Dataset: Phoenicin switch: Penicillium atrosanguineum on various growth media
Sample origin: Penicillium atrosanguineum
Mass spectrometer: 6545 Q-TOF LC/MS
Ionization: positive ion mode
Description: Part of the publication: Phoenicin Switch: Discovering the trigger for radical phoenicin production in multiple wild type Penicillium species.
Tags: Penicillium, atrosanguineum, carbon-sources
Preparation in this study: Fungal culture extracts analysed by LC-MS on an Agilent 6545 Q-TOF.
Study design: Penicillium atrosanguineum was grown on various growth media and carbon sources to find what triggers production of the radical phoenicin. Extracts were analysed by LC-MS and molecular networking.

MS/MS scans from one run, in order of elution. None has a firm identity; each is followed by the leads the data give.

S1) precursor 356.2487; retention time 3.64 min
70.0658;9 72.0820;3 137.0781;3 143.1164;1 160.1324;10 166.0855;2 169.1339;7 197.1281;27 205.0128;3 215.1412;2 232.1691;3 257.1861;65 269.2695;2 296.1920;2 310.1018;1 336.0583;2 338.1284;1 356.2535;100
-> Fragments with one fitting formula: 169.1339 C9H17N2O+, 70.0658 C4H8N+. No confident formula. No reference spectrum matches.

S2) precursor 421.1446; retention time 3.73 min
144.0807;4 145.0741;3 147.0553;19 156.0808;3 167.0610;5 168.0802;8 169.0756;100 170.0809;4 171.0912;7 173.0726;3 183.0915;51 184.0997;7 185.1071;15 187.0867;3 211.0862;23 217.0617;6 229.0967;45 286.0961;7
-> Fragments with one fitting formula: 171.0912 C11H11N2+. Formula candidates: C16H25N2O11+, score 0.28. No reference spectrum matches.

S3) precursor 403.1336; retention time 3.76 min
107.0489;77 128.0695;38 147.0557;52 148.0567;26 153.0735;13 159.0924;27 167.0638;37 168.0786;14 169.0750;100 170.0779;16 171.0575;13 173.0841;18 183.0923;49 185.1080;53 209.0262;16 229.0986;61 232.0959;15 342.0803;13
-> No confident formula. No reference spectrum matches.

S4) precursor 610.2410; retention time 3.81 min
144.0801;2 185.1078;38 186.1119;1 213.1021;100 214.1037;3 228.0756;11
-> Formula candidates: C24H40N3O15+, score 0.12. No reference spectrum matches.

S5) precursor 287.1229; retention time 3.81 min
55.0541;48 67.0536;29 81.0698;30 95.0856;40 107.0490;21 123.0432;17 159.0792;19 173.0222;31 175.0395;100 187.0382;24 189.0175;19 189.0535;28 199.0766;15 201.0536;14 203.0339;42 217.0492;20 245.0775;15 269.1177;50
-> Mass differences fit C3H6 to 245.0775. Fragments with one fitting formula: 95.0856 C7H11+, 81.0698 C6H9+, 67.0536 C5H7+, 55.0541 C4H7+. No confident formula. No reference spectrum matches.

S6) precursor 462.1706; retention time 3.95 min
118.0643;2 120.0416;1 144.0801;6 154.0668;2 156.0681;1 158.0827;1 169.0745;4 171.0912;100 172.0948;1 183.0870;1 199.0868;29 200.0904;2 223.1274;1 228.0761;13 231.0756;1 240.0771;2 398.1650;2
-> Fragments with one fitting formula: 171.0912 C11H11N2+, 144.0801 C10H10N+. No confident formula. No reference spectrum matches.

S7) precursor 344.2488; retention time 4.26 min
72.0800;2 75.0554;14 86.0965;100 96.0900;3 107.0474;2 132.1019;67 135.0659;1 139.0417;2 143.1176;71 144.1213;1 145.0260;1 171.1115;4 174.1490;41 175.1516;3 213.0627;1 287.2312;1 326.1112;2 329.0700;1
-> Fragments with one fitting formula: 86.0965 C5H12N+, 75.0554 C2H7N2O+. Possible markers: 86.0965 (leucine or isoleucine immonium). No confident formula. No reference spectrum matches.

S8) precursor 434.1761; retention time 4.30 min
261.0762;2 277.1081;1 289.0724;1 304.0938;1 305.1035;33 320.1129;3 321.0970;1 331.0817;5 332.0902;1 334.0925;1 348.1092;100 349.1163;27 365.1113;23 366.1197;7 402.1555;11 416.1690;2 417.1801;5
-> Formula candidates: C18H32N3O5S2+, score 0.12. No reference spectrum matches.

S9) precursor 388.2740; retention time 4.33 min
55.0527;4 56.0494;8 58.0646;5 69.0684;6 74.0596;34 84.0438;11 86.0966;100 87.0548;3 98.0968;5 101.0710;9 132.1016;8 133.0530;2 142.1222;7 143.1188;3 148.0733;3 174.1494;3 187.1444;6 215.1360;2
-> Fragments with one fitting formula: 101.0710 C4H9N2O+, 86.0966 C5H12N+, 84.0438 C4H6NO+, 74.0596 C3H8NO+, 58.0646 C3H8N+, 56.0494 C3H6N+. Possible markers: 86.0966 (leucine or isoleucine immonium). No confident formula. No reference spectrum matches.

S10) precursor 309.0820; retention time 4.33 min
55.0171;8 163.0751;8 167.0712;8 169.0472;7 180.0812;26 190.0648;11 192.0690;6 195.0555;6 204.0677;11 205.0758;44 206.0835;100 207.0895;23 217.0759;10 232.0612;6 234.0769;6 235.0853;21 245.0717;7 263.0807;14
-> Probably not a sample metabolite as such: calcium adduct ion, CaC14H21O3S+. Confidence 0.69.

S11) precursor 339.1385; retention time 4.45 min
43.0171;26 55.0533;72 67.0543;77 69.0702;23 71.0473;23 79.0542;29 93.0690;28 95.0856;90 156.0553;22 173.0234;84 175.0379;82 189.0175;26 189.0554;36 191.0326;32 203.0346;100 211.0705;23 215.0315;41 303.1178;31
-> Mass differences fit 2 H2O to 303.1178. Fragments with one fitting formula: 95.0856 C7H11+, 93.0690 C7H9+, 79.0542 C6H7+, 69.0702 C5H9+, 67.0543 C5H7+, 55.0533 C4H7+, 43.0171 C2H3O+. No confident formula. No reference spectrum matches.

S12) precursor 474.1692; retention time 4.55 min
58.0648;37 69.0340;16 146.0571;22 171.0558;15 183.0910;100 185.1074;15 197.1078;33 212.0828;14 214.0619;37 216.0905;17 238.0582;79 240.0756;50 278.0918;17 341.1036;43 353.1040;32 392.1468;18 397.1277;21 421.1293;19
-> Fragments with one fitting formula: 69.0340 C4H5O+, 58.0648 C3H8N+. No confident formula. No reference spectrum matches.

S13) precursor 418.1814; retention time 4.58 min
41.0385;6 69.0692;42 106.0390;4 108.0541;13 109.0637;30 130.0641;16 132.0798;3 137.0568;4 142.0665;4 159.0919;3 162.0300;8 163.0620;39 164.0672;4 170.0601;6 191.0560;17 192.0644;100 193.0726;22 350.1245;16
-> Fragments with one fitting formula: 69.0692 C5H9+, 41.0385 C3H5+. Formula candidates: C17H28N3O9+, score 0.20; C20H29NNaO7+, score 0.08. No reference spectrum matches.

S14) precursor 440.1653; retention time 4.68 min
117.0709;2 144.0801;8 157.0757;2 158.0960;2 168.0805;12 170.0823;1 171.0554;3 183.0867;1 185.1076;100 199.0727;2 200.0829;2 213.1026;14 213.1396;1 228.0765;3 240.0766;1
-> Fragments with one fitting formula: 144.0801 C10H10N+. Formula candidates: C19H26N3O9+, score 0.36. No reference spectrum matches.

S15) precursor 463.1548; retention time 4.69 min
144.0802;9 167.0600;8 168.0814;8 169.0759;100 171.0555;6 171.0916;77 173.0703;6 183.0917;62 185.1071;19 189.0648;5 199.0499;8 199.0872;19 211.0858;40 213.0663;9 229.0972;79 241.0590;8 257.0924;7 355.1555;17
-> Fragments with one fitting formula: 144.0802 C10H10N+. Formula candidates: C18H27N2O12+, score 0.45. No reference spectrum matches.

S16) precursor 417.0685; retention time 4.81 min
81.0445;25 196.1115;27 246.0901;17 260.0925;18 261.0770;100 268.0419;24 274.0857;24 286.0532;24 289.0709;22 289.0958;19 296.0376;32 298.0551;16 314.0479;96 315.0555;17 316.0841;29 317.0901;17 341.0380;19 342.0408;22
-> Fragments with one fitting formula: 81.0445 C4H5N2+. No confident formula. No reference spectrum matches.

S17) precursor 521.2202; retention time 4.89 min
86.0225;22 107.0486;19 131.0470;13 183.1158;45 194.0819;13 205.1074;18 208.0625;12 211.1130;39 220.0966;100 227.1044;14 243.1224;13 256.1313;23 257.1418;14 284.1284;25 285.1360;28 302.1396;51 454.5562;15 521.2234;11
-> Fragments with one fitting formula: 86.0225 C3H4NO2+. Formula candidates: C28H33N4O4S+, score 0.10. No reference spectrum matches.

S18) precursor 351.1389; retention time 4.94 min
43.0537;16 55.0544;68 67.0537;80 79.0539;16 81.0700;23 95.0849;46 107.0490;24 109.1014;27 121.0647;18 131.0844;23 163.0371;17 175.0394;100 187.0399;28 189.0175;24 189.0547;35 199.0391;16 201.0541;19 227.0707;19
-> Fragments with one fitting formula: 109.1014 C8H13+, 95.0849 C7H11+, 81.0700 C6H9+, 79.0539 C6H7+, 67.0537 C5H7+, 55.0544 C4H7+, 43.0537 C3H7+. No confident formula. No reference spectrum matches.

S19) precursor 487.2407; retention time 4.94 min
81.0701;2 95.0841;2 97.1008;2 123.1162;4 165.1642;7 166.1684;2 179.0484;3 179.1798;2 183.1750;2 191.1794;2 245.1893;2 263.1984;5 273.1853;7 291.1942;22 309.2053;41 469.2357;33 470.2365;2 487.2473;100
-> Fragments with one fitting formula: 165.1642 C12H21+, 123.1162 C9H15+. No confident formula. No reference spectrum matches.

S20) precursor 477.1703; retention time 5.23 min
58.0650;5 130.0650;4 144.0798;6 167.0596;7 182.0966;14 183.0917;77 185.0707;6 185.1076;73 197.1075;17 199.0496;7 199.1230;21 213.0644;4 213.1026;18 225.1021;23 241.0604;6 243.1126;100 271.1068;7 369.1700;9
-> Fragments with one fitting formula: 58.0650 C3H8N+. Formula candidates: C19H29N2O12+, score 0.35. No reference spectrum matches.

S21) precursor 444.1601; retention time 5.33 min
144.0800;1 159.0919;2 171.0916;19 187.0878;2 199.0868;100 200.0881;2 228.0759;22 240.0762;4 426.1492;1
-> Formula candidates: C18H26N3O10+, score 0.71. If right, neutral C18H25N3O10, [M+H]+. Assuming C18H26N3O10+: main product ions: 228.0759 C12H10N3O2+, 199.0868 C12H11N2O+, 171.0916 C11H11N2+. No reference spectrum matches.

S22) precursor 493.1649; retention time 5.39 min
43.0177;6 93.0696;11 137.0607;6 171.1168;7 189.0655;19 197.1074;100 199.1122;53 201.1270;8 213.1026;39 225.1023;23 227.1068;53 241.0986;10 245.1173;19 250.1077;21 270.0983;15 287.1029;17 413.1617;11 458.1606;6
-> Fragments with one fitting formula: 171.1168 C13H15+, 93.0696 C7H9+, 43.0177 C2H3O+. No confident formula. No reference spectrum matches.

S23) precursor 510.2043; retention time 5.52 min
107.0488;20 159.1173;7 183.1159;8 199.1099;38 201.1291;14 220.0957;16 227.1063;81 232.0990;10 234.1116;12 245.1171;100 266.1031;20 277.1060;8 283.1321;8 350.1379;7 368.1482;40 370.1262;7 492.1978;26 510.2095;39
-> Fragments with one fitting formula: 159.1173 C12H15+. No confident formula. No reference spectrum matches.

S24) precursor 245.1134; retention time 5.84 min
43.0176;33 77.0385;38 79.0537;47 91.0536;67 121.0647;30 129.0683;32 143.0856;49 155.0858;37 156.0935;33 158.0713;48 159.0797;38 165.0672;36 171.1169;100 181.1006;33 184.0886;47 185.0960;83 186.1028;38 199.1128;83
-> Fragments with one fitting formula: 91.0536 C7H7+, 79.0537 C6H7+, 77.0385 C6H5+, 43.0176 C2H3O+. Possible markers: 91.0536 (benzyl or tropylium). No confident formula. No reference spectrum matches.

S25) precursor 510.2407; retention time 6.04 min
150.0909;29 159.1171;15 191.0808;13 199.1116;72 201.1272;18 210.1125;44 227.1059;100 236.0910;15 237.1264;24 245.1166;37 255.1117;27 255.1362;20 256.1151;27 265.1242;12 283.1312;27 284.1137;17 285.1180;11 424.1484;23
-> Fragments with one fitting formula: 159.1171 C12H15+. No confident formula. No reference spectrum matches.
